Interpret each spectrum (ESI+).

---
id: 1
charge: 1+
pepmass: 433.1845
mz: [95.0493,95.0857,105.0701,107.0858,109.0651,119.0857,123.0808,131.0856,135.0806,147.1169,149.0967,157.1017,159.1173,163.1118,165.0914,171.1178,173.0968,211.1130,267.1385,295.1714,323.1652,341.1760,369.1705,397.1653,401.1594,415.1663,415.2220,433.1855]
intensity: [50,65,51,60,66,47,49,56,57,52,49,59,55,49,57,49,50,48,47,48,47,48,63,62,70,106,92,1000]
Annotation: Tentative composition C23H29O8+. A better scan would help confirm this. RT = 417 s.
Peaks:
95.0493 = C6H7O+
95.0857 = C7H11+
105.0701 = C8H9+
107.0858 = C8H11+
109.0651 = C7H9O+
119.0857 = C9H11+
131.0856 = C10H11+
135.0806 = C9H11O+
147.1169 = C11H15+
149.0967 = C10H13O+
157.1017 = C12H13+
159.1173 = C12H15+
163.1118 = C11H15O+
165.0914 = C10H13O2+
171.1178 = C13H15+
173.0968 = C12H13O+
267.1385 = C18H19O2+
323.1652 = C21H23O3+
369.1705 = C22H25O5+ (CH2O2 + H2O lost)
397.1653 = C23H25O6+ (2 H2O lost)
401.1594 = C22H25O7+ (CH4O lost)
433.1855 = C23H29O8+ precursor

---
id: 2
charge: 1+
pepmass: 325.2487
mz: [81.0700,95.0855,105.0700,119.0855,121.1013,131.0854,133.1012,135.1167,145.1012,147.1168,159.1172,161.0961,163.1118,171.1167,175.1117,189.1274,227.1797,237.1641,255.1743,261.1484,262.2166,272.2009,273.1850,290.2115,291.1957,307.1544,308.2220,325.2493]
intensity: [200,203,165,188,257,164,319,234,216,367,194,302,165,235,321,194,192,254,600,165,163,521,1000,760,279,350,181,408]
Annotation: Tentative composition C18H33N2O3+. The call may need more than this one scan. RT = 417 s.
Peaks:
81.0700 = C6H9+
95.0855 = C7H11+
105.0700 = C8H9+
119.0855 = C9H11+
121.1013 = C9H13+
131.0854 = C10H11+
133.1012 = C10H13+
135.1167 = C10H15+
145.1012 = C11H13+
147.1168 = C11H15+
159.1172 = C12H15+
161.0961 = C11H13O+
163.1118 = C11H15O+
171.1167 = C13H15+
175.1117 = C12H15O+
227.1797 = C17H23+ (CH10N2O3 lost)
262.2166 = C17H28NO+ (CH5NO2 lost)
272.2009 = C18H26NO+ (2 H2O + NH3 lost)
290.2115 = C18H28NO2+ (H2O + NH3 lost)
308.2220 = C18H30NO3+ (NH3 lost)
325.2493 = C18H33N2O3+ precursor

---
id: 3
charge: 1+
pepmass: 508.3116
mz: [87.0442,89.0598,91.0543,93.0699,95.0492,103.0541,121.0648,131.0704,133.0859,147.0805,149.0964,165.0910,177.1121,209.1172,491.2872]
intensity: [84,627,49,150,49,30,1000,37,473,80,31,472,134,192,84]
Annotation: Likely OCCOCCOCCOCCOCCOCCOCCOCCOCCOc1ccccc1 (C24H42O10, [M+NH4]+). Class: Phenol ethers. RT = 420 s.
Ranked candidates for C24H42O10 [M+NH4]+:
OCCOCCOCCOCCOCCOCCOCCOCCOCCOc1ccccc1 76%
other 24%
Peaks:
87.0442 = C4H7O2+
89.0598 = C4H9O2+ from *CCOCCO
91.0543 = C7H7+
93.0699 = C7H9+
95.0492 = C6H7O+ from *Oc1ccccc1
121.0648 = C8H9O+ from *CCOc1ccccc1
133.0859 = C6H13O3+ from *CCOCCOCCO
147.0805 = C10H11O+
165.0910 = C10H13O2+ from *CCOCCOc1ccccc1
177.1121 = C8H17O4+ from *CCOCCOCCOCCO
209.1172 = C12H17O3+ from *CCOCCOCCOc1ccccc1

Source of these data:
Source given for the study: environmental samples
Acquired on: Q Exactive
Sample metadata: setting: dark incubation experiment; material: seawater dissolved organic matter extract; extract: PPL solid-phase extraction, methanol eluate; time: initial
Data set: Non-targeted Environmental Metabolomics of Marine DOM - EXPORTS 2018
